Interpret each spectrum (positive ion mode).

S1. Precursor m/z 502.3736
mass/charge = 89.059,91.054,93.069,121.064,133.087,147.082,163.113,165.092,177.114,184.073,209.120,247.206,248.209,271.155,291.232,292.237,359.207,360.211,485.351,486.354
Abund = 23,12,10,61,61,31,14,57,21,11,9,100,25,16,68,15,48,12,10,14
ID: [M+NH4]+ of C27H48O7; a weak lead is CCCCCCCCCc1ccc(OCCOCCOCCOCCOCCOCCO)cc1 or something close to it. Estimated probability 0.51. Elutes at 460 s.
Structure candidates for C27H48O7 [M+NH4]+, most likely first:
- 0.37 CCCCCCCCCc1ccc(OCCOCCOCCOCCOCCOCCO)cc1
- 0.29 CCCCCCC(C)(C)c1ccc(OCCOCCOCCOCCOCCOCCO)cc1
- 0.04 CCC(C)CCC(CC)c1ccc(OCCOCCOCCOCCOCCOCCO)cc1
- 0.30 none of these
Assigned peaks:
- 359.207 C18H31O7+
- 271.155 C14H23O5+
- 247.206 C17H27O+
- 184.073 C9H12O4+•
- 165.092 C10H13O2+
- 121.064 C8H9O+
- 93.069 C7H9+
- 91.054 C7H7+

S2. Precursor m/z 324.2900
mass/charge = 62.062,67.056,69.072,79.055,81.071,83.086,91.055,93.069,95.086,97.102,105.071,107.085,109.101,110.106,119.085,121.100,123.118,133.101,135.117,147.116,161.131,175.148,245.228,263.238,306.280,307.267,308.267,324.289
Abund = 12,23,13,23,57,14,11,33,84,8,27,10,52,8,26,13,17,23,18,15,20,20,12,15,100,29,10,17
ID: Likely formula C20H37NO2 ([M+H]+, ion C20H38NO2+). Estimated probability 0.98. Elutes at 463 s.
Assigned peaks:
- 324.289 C20H38NO2+ (precursor)
- 306.280 C20H36NO+ (loss of H2O)
- 263.238 C18H31O+ (loss of C2H7NO)
- 175.148 C13H19+
- 147.116 C11H15+
- 135.117 C10H15+
- 133.101 C10H13+
- 119.085 C9H11+
- 109.101 C8H13+
- 107.085 C8H11+
- 105.071 C8H9+
- 97.102 C7H13+
- 95.086 C7H11+
- 93.069 C7H9+
- 91.055 C7H7+
- 83.086 C6H11+
- 81.071 C6H9+

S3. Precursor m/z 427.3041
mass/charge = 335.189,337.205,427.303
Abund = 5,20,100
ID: Ion formula C22H44NaO6+; adduct and structure open. Another ion of the same compound would help confirm this. Elutes at 487 s.

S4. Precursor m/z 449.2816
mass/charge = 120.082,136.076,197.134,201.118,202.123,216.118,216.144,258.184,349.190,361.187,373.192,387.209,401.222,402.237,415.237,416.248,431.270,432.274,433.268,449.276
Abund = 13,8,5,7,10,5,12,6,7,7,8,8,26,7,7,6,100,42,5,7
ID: Losses from the precursor: H2O to 431.270. Fragments with one fitting formula: 136.076 C8H10NO+. Elutes at 493 s.

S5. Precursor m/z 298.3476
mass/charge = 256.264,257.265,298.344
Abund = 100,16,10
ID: Best ion formula, uncertain: C20H44N+. Much of the strong signal is not assigned to this ion. Elutes at 499 s.

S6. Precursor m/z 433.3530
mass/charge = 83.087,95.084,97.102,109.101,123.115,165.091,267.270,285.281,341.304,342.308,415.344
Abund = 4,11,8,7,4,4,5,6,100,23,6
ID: [M+H]+ of C24H48O6; a weak lead is 3-(2,3-Dihydroxypropoxy)-2-hydroxypropyl stearate, CCCCCCCCCCCCCCCCCC(=O)OCC(O)COCC(O)CO or something close to it. Estimated probability 0.56. Elutes at 527 s.
Structure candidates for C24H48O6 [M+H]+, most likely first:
- 0.56 3-(2,3-Dihydroxypropoxy)-2-hydroxypropyl stearate, CCCCCCCCCCCCCCCCCC(=O)OCC(O)COCC(O)CO
- 0.09 [2-(2,3-dihydroxypropoxy)-3-hydroxypropyl] octadecanoate, CCCCCCCCCCCCCCCCCC(=O)OCC(CO)OCC(O)CO
- 0.04 CC(C)CCCCCCCCCCCCCCC(=O)OCC(O)COCC(O)CO
- 0.03 CCCCCCCCCCCCCCCCCC(=O)OC(CO)COCC(O)CO
- 0.28 none of these
Assigned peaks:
- 341.304 C21H41O3+ (loss of C3H8O3)
- 109.101 C8H13+
- 97.102 C7H13+

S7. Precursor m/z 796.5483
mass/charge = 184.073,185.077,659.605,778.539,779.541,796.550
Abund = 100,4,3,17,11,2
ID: Probably PC 36:5;O, C44H78NO9P, as [M+H]+. Estimated probability 0.88. Elutes at 538 s.
Assigned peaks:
- 796.550 C44H79NO9P+ (precursor)
- 778.539 C44H77NO8P+ (loss of H2O)
- 184.073 C5H15NO4P+

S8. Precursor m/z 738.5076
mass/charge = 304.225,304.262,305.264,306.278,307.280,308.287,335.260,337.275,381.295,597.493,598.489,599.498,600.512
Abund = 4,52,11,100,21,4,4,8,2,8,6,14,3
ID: Likely formula C41H72NO8P ([M+H]+, ion C41H73NO8P+). Estimated probability 0.80. Elutes at 555 s.
Structure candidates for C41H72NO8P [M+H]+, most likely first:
- 0.30 CCC=CCC=CCC=CCCCCCCCC(=O)OCC(O)COP(=O)(O)OCCNC(=O)CCCCCCCC=CCC=CCCCCC
- 0.70 none of these
Assigned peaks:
- 337.275 C21H37O3+
- 306.278 C20H36NO+
- 304.262 C20H34NO+

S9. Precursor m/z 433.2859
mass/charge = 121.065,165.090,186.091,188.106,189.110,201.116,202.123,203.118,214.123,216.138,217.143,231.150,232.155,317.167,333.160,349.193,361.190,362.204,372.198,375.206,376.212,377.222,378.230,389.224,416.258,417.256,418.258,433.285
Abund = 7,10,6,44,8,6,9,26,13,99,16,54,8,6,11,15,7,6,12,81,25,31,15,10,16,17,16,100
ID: [M+H]+ of C28H36N2O2, probably CCOc1ccc2c(c1)C(C)=CC(C)(C)N2c1cc(OCC)cc2c1NC(C)(C)C=C2C. Likely class: Quinolines and derivatives. Estimated probability 0.72. Elutes at 557 s.
Structure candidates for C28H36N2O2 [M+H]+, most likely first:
- 0.72 CCOc1ccc2c(c1)C(C)=CC(C)(C)N2c1cc(OCC)cc2c1NC(C)(C)C=C2C
- 0.28 none of these
Assigned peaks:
- 433.285 C28H37N2O2+ (precursor)
- 416.258 C28H34NO2+ (loss of NH3)
- 389.224 C25H29N2O2+ (loss of C3H8)
- 378.230 C24H30N2O2+•
- 377.222 C24H29N2O2+ (loss of C4H8)
- 375.206 C24H27N2O2+ (loss of C4H10)
- 361.190 C23H25N2O2+ (loss of C5H12)
- 349.193 C22H25N2O2+ (loss of C6H12)
- 333.160 C21H21N2O2+
- 231.150 C14H19N2O+
- 216.138 C14H18NO+
- 214.123 C14H16NO+
- 203.118 C12H15N2O+
- 202.123 C13H16NO+
- 188.106 C12H14NO+
- 186.091 C12H12NO+
- 165.090 C10H13O2+
- 121.065 C8H9O+

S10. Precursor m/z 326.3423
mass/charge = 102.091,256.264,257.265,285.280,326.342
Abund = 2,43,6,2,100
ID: Likely formula C21H43NO ([M+H]+, ion C21H44NO+). Estimated probability 1.00. Elutes at 571 s.
Structure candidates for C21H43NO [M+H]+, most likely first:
- 0.16 amylamine-C16:0, CCCCCCCCCCCCCCCC(=O)NCCCCC
- 0.10 N-(3-methylbutyl)hexadecanamide, CCCCCCCCCCCCCCCC(=O)NCCC(C)C
- 0.06 CCCCCCCCCCCCCCCC(=O)NCC(C)CC (in silico)
- 0.68 none of these
Assigned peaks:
- 326.342 C21H44NO+ (precursor)
- 256.264 C16H34NO+ (loss of C5H10)
- 102.091 C5H12NO+

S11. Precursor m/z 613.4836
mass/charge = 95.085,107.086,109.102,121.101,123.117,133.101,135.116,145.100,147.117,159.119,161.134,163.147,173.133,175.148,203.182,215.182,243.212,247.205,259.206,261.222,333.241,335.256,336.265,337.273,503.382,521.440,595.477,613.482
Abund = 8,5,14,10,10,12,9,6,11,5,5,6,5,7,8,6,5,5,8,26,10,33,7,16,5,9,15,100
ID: Ion formula C39H65O5+; adduct and structure open. Estimated probability 1.00. Elutes at 576 s.
Assigned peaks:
- 613.482 C39H65O5+ (precursor)
- 337.273 C21H37O3+
- 336.265 C21H36O3+•
- 333.241 C21H33O3+
- 261.222 C18H29O+
- 259.206 C18H27O+
- 247.205 C17H27O+
- 175.148 C13H19+
- 173.133 C13H17+
- 163.147 C12H19+
- 147.117 C11H15+
- 135.116 C10H15+
- 133.101 C10H13+
- 123.117 C9H15+
- 121.101 C9H13+
- 109.102 C8H13+
- 107.086 C8H11+
- 95.085 C7H11+

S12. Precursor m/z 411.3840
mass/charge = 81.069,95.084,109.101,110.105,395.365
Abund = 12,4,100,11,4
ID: Best ion formula, uncertain: C26H51O3+. A better scan would help confirm this. Estimated probability 0.87. Elutes at 587 s.
Structure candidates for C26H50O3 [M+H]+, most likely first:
- 0.15 4-(oxolan-2-yl)butan-2-yl octadecanoate, CCCCCCCCCCCCCCCCCC(=O)OC(C)CCC1CCCO1
- 0.06 6-(oxiran-2-yl)hexyl octadecanoate, CCCCCCCCCCCCCCCCCC(=O)OCCCCCCC1CO1
- 0.05 octyl (Z,12R)-12-hydroxyoctadec-9-enoate, CCCCCCCCOC(=O)CCCCCCCC=CCC(O)CCCCCC
- 0.74 none of these
Assigned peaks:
- 109.101 C8H13+
- 81.069 C6H9+

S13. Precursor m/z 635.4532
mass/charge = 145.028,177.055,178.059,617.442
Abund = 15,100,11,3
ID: [M+H]+ of C37H62O8; a weak lead is COc1cc(C=CC(=O)OCCCCCCCCCCCCCCCCCCCCCCCC(=O)OCC(O)CO)ccc1O or something close to it. Likely class: Cinnamic acids and derivatives. Estimated probability 0.52. Elutes at 593 s.
Structure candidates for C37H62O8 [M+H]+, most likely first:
- 0.24 COc1cc(C=CC(=O)OCCCCCCCCCCCCCCCCCCCCCCCC(=O)OCC(O)CO)ccc1O
- 0.03 COc1cc(C=CC(=O)OCC(O)COC(=O)CCCCCCCCCCCCCCCCCCCCCCCO)ccc1O (in silico)
- 0.73 none of these
Assigned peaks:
- 177.055 C10H9O3+
- 145.028 C9H5O2+

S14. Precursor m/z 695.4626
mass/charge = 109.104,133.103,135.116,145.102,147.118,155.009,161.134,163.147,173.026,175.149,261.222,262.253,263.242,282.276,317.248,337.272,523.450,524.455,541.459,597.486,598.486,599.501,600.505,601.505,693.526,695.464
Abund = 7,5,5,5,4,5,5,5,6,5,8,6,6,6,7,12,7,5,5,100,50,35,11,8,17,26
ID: Likely formula C39H67O8P ([M+H]+, ion C39H68O8P+). Elutes at 594 s.

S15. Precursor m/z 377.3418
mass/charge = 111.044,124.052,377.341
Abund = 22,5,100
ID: Likely formula C25H44O2 ([M+H]+, ion C25H45O2+). Estimated probability 0.73. Elutes at 605 s.
Structure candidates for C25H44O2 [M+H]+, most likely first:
- 0.09 4-nonadecoxyphenol, CCCCCCCCCCCCCCCCCCCOc1ccc(O)cc1
- 0.06 3-nonadecoxyphenol, CCCCCCCCCCCCCCCCCCCOc1cccc(O)c1
- 0.04 5-Nonadecylresorcinol, CCCCCCCCCCCCCCCCCCCc1cc(O)cc(O)c1
- 0.81 none of these
Assigned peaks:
- 377.341 C25H45O2+ (precursor)
- 124.052 C7H8O2+•
- 111.044 C6H7O2+

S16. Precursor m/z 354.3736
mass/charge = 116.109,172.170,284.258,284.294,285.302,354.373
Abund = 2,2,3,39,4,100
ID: [M+H]+ of C23H47NO; a weak lead is N-(3-methylbutyl)octadecanamide, CCCCCCCCCCCCCCCCCC(=O)NCCC(C)C or something close to it. Likely class: Fatty Acyls. Estimated probability 0.51. Elutes at 605 s.
Structure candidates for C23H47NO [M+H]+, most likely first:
- 0.23 amylamine-C18:0, CCCCCCCCCCCCCCCCCC(=O)NCCCCC
- 0.05 N-(3-methylbutyl)octadecanamide, CCCCCCCCCCCCCCCCCC(=O)NCCC(C)C
- 0.72 none of these
Assigned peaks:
- 354.373 C23H48NO+ (precursor)
- 284.294 C18H38NO+ (loss of C5H10)
- 172.170 C10H22NO+

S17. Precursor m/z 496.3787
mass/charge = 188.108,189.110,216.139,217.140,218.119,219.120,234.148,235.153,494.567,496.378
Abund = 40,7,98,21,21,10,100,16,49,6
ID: Likely formula C32H49NO3 ([M+H]+, ion C32H50NO3+). A better scan would help confirm this. Estimated probability 0.72. Elutes at 623 s.
Assigned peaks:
- 496.378 C32H50NO3+ (precursor)
- 234.148 C14H20NO2+
- 216.139 C14H18NO+
- 188.108 C12H14NO+

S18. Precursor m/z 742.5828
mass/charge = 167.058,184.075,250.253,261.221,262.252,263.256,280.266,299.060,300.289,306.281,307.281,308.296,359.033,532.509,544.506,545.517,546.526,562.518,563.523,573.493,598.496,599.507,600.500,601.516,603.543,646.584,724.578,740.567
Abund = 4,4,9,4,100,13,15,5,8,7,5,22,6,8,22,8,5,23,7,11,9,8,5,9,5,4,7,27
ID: A weak lead: HexCer 36:2;O3, C42H79NO9, [M+H]+. Estimated probability 0.60. Elutes at 630 s.
Assigned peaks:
- 562.518 C36H68NO3+
- 546.526 C36H68NO2+
- 532.509 C35H66NO2+
- 308.296 C20H38NO+
- 306.281 C20H36NO+
- 300.289 C18H38NO2+
- 262.252 C18H32N+
- 250.253 C17H32N+

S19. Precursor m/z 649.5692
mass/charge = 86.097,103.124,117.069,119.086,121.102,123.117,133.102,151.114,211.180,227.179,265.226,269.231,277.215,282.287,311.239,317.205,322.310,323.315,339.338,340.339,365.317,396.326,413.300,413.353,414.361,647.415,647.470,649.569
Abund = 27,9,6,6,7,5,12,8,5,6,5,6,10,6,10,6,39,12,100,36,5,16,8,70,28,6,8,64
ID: Fragments with one fitting formula: 133.102 C10H13+, 123.117 C9H15+, 119.086 C9H11+, 103.124 C5H15N2+, 86.097 C5H12N+. Formula candidates: C43H73N2O2+, score 0.09. Elutes at 635 s.

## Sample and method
Source given for the study: food metagenome
Acquired on: maXis
Method: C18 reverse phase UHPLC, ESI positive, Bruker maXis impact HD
Setting: solid material, frozen
Food category: food_source_complex
Extract: ethanol-water (19:1)
Material: Grain_mixtures_zoo_foods_corn_base
Title: GFOP - Food - Beverage - Data set 1
